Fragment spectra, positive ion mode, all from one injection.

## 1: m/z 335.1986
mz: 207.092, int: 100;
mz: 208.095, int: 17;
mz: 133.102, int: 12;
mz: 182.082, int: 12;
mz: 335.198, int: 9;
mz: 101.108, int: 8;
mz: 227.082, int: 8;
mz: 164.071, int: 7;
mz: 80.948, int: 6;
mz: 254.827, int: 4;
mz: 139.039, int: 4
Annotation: Low-mass fragments fit 133.102 C10H13+, 101.108 C5H13N2+. RT 185 s.

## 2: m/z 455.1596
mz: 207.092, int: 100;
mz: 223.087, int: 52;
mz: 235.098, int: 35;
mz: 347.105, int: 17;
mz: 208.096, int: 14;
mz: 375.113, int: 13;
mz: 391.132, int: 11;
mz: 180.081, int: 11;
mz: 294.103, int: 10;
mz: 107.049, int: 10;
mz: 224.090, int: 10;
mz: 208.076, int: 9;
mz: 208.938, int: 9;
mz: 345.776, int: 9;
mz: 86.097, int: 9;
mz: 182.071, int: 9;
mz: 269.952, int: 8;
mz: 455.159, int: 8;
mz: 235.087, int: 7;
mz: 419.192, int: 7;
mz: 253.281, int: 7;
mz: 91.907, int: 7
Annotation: Best ion formula, uncertain: C22H24ClN6O3+. Estimated probability 0.56. RT 193 s.
Ranked candidates for C22H23ClN6O3 [M+H]+: CCC(O)C(O)c1nc(Cl)c(CO)n1Cc1ccc(-c2ccccc2-c2nn[nH]n2)cc1 (in silico) (0.04); CC(O)C(O)Cc1nc(Cl)c(CO)n1Cc1ccc(-c2ccccc2-c2nn[nH]n2)cc1 (in silico) (0.03); CC(O)CC(O)c1nc(Cl)c(CO)n1Cc1ccc(-c2ccccc2-c2nn[nH]n2)cc1 (in silico) (0.03); other (0.90)
Peak formulas, by exact mass: m/z 455.159 precursor; m/z 375.113 C20H16ClN6+ loss of C2H8O3; m/z 347.105 C20H16ClN4+; m/z 294.103 C20H12N3+; m/z 235.098 C14H11N4+; m/z 235.087 C15H11N2O+; m/z 223.087 C14H11N2O+; m/z 208.076 C14H10NO+; m/z 207.092 C14H11N2+; m/z 180.081 C13H10N+; m/z 107.049 C7H7O+; m/z 86.097 C5H12N+

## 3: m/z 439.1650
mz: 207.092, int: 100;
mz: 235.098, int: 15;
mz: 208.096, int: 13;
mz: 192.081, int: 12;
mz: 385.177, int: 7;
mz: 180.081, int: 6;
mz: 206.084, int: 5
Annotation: Tentatively CC(O)CCc1nc(Cl)c(CO)n1Cc1ccc(-c2ccccc2-c2nn[nH]n2)cc1 or a related isomer (C22H23ClN6O2, [M+H]+). Estimated probability 0.52. RT 197 s.
Ranked candidates for C22H23ClN6O2 [M+H]+: CC(O)CCc1nc(Cl)c(CO)n1Cc1ccc(-c2ccccc2-c2nn[nH]n2)cc1 (0.41); CCCC(O)c1nc(Cl)c(CO)n1Cc1ccc(-c2ccccc2-c2nn[nH]n2)cc1 (0.06); other (0.53)
Peak formulas, by exact mass: m/z 385.177 C22H21N6O+ loss of H3ClO; m/z 235.098 C14H11N4+; m/z 207.092 C14H11N2+; m/z 192.081 C14H10N+; m/z 180.081 C13H10N+

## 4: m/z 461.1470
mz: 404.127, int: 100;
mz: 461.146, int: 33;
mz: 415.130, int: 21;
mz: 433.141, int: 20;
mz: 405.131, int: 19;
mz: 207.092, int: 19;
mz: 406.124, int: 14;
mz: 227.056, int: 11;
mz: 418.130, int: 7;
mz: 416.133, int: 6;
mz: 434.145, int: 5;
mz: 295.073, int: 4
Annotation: Tentatively CCCC(O)c1nc(Cl)c(CO)n1Cc1ccc(-c2ccccc2-c2nn[nH]n2)cc1 or a related isomer (C22H23ClN6O2, [M+Na]+). Estimated probability 0.51. RT 198 s.
Ranked candidates for C22H23ClN6O2 [M+Na]+: CCCC(O)c1nc(Cl)c(CO)n1Cc1ccc(-c2ccccc2-c2nn[nH]n2)cc1 (0.24); CC(O)CCc1nc(Cl)c(CO)n1Cc1ccc(-c2ccccc2-c2nn[nH]n2)cc1 (0.19); CCCCc1nc(Cl)c(C(O)O)n1Cc1ccc(-c2ccccc2-c2nn[nH]n2)cc1 (0.12); other (0.45)
Peak formulas, by exact mass: m/z 461.146 precursor; m/z 404.127 C20H20ClN5NaO+ loss of C2H3NO; m/z 227.056 C8H13ClN2NaO2+

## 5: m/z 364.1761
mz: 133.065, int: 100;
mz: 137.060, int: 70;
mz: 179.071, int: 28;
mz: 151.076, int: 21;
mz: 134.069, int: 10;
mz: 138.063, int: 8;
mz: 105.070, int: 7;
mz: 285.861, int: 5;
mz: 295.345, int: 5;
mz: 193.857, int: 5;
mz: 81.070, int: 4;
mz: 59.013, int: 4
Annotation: Best ion formula, uncertain: C19H26NO6+. Estimated probability 0.84. RT 206 s.
Peak formulas, by exact mass: m/z 179.071 C10H11O3+; m/z 151.076 C9H11O2+; m/z 137.060 C8H9O2+; m/z 133.065 C9H9O+; m/z 105.070 C8H9+; m/z 81.070 C6H9+; m/z 59.013 C2H3O2+

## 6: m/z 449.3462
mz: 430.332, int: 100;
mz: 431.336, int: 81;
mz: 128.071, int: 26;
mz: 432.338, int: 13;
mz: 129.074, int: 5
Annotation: The ion is C27H46NO4+. What was isolated is the M+1 isotope of that ion. Estimated probability 0.98. RT 207 s.

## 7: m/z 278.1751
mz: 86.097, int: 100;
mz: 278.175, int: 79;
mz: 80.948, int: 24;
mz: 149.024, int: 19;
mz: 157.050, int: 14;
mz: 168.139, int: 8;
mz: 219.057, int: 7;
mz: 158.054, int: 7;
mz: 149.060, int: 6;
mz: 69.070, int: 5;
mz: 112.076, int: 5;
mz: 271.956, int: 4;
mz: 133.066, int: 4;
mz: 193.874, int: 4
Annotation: Likely O=C(CCCCc1ccc(O)c(O)c1)N1CCCCC1 (C16H23NO3, [M+H]+). This scan alone may not settle the call. Estimated probability 0.72. RT 219 s.
Ranked candidates for C16H23NO3 [M+H]+: O=C(CCCCc1ccc(O)c(O)c1)N1CCCCC1 (0.72); other (0.28)
Peak formulas, by exact mass: m/z 278.175 precursor; m/z 168.139 C10H18NO+ from *CCCCC(=O)N1CCCCC1; m/z 149.060 C9H9O2+; m/z 149.024 C8H5O3+; m/z 133.066 C9H9O+; m/z 112.076 C6H10NO+ from *C(=O)N1CCCCC1; m/z 86.097 C5H12N+ from *N1CCCCC1; m/z 69.070 C5H9+

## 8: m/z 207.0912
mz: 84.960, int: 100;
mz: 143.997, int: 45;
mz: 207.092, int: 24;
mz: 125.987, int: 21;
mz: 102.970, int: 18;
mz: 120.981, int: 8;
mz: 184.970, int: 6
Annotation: Best ion formula, uncertain: C14H11N2+. Possibly formed in the source. Much of the strong signal is not assigned to this ion. RT 237 s.

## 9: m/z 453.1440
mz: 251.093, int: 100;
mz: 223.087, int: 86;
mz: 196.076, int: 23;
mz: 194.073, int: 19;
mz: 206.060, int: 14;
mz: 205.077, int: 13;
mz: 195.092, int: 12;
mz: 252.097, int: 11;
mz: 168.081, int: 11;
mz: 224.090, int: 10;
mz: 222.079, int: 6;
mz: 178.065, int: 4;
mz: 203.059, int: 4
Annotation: Tentatively CCCCc1nc(Cl)c(C(=O)O)n1Cc1ccc(-c2ccc(O)cc2-c2nn[nH]n2)cc1 or a related isomer (C22H21ClN6O3, [M+H]+). Estimated probability 0.52. RT 239 s.
Ranked candidates for C22H21ClN6O3 [M+H]+: CCCCc1nc(Cl)c(C(=O)O)n1Cc1ccc(-c2ccccc2-c2nn[nH]n2)c(O)c1 (in silico) (0.09); CCCCc1nc(Cl)c(C(=O)O)n1Cc1ccc(-c2ccc(O)cc2-c2nn[nH]n2)cc1 (0.08); CCCCc1nc(Cl)c(C(=O)O)n1Cc1ccc(-c2cc(O)ccc2-c2nn[nH]n2)cc1 (in silico) (0.04); other (0.79)
Peak formulas, by exact mass: m/z 251.093 C14H11N4O+; m/z 223.087 C14H11N2O+; m/z 222.079 C11H13ClN3+; m/z 206.060 C14H8NO+; m/z 205.077 C14H9N2+; m/z 203.059 C8H12ClN2O2+; m/z 196.076 C13H10NO+; m/z 195.092 C13H11N2+; m/z 194.073 C11H13ClN+; m/z 178.065 C13H8N+; m/z 168.081 C12H10N+

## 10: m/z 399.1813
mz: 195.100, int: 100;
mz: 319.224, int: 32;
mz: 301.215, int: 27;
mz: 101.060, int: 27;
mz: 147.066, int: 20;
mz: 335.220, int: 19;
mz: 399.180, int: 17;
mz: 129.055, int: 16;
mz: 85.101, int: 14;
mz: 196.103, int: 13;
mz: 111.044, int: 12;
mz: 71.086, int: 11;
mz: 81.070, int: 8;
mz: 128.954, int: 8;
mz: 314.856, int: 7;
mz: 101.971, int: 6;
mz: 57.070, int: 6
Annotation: Likely formula C18H32O6S ([M+Na]+, ion C18H32NaO6S+). This ion alone may not settle the call. Estimated probability 0.85. RT 241 s.
Peak formulas, by exact mass: m/z 399.180 precursor; m/z 335.220 C18H32NaO4+ loss of O2S; m/z 319.224 C18H32NaO3+ loss of SO3; m/z 301.215 C18H30NaO2+ loss of H2O4S; m/z 195.100 C9H16NaO3+; m/z 147.066 C6H11O4+; m/z 129.055 C6H9O3+; m/z 111.044 C6H7O2+; m/z 101.060 C5H9O2+; m/z 85.101 C6H13+; m/z 81.070 C6H9+; m/z 71.086 C5H11+; m/z 57.070 C4H9+

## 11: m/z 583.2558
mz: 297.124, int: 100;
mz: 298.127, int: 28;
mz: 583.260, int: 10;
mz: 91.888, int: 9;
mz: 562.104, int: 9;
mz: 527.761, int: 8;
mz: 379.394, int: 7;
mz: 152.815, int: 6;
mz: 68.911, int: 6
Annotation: Likely formula C33H34N4O6 ([M+H]+, ion C33H35N4O6+). Estimated probability 0.70. RT 255 s.
Peak formulas, by exact mass: m/z 583.260 precursor; m/z 297.124 C17H17N2O3+

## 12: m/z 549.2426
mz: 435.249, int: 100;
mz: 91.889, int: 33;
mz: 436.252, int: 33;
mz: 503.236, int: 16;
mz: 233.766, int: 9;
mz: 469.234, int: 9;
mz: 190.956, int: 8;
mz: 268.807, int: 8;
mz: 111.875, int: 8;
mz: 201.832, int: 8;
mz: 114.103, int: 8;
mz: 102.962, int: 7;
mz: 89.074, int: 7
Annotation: Mass differences fit CH2O2 to 503.236. Low-mass fragments fit 114.103 C5H12N3+. RT 281 s.

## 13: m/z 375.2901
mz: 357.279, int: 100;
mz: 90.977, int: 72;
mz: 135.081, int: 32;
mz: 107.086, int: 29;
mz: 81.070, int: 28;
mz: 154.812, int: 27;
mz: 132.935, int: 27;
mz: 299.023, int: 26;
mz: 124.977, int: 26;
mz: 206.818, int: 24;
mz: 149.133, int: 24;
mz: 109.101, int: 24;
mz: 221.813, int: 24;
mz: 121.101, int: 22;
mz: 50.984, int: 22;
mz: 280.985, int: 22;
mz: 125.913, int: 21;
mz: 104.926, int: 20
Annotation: Likely formula C24H38O3 ([M+H]+, ion C24H39O3+). Much of the strong signal is not assigned to this ion. RT 296 s.

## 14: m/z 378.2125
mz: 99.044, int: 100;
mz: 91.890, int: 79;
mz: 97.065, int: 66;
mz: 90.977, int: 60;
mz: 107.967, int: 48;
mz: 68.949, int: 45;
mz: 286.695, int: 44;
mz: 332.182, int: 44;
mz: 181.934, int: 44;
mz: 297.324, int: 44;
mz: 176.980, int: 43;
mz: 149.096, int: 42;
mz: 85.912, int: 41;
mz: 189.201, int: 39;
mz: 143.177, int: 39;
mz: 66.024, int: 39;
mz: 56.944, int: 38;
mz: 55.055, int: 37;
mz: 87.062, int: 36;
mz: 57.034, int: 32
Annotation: Best ion formula, uncertain: C17H32NO8+. RT 296 s.

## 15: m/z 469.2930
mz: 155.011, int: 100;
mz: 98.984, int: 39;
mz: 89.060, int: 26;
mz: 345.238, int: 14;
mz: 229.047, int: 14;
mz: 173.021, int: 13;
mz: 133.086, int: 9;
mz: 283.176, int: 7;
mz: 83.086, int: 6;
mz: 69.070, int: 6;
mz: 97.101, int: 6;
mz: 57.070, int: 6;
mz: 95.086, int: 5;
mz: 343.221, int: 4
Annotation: Probably LPG O-16:1, C22H45O8P, as [M+H]+. Estimated probability 0.88. RT 360 s.
Peak formulas, by exact mass: m/z 229.047 C6H14O7P+; m/z 173.021 C3H10O6P+; m/z 155.011 C3H8O5P+; m/z 133.086 C6H13O3+; m/z 98.984 H4O4P+; m/z 97.101 C7H13+; m/z 95.086 C7H11+; m/z 89.060 C4H9O2+; m/z 83.086 C6H11+; m/z 69.070 C5H9+; m/z 57.070 C4H9+

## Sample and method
Source: Homo sapiens
Mass spectrometer: Q Exactive
Preparation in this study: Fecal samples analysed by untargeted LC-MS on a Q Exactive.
Material: feces
Clinical group: inflammatory bowel disease
Project: IBD Stool Samples Metabolomics
Keywords: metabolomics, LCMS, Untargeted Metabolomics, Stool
